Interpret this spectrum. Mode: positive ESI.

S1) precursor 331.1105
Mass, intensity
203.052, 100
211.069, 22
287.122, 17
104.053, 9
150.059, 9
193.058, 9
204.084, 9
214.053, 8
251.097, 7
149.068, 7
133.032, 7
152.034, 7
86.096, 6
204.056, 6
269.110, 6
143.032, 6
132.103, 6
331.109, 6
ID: Ion C11H20N2NaO8+, likely [M+Na]+ of C11H20N2O8; structure open. RT = 19 s.
Structure candidates for C11H20N2O8 [M+Na]+, most likely first: NC(=O)CCC(NC(C=O)C(O)C(O)C(O)CO)C(=O)O (in silico) 0.11; NC(=O)CCC(N)C(=O)OC(C=O)C(O)C(O)C(O)CO 0.04; NC(CCC(=O)NC(C=O)C(O)C(O)C(O)CO)C(=O)O 0.03; none of these 0.82
Peaks: 86.096 C5H12N+; 132.103 C6H14NO2+ (C5H6NNaO6 lost); 149.068 C6H10N2NaO+ (C5H10O7 lost); 193.058 C7H10N2NaO3+ (C4H10O5 lost); 204.084 C6H15NNaO5+ (C5H5NO3 lost); 211.069 C7H12N2NaO4+ (C4H8O4 lost); 269.110 C10H18N2NaO5+ (CH2O3 lost); 287.122 C10H20N2NaO6+ (CO2 lost); 331.109 C11H20N2NaO8+ (precursor)

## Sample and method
Species: Staphylococcus aureus
Mass spectrometer: maxis
Preparation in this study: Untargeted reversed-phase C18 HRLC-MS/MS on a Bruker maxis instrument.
Study design: Untargeted metabolomics of two growth media, cation-adjusted Mueller-Hinton broth and RPMI, each with or without Staphylococcus aureus. The design compares culture against medium-only controls in each medium.
Medium: RPMI
Title: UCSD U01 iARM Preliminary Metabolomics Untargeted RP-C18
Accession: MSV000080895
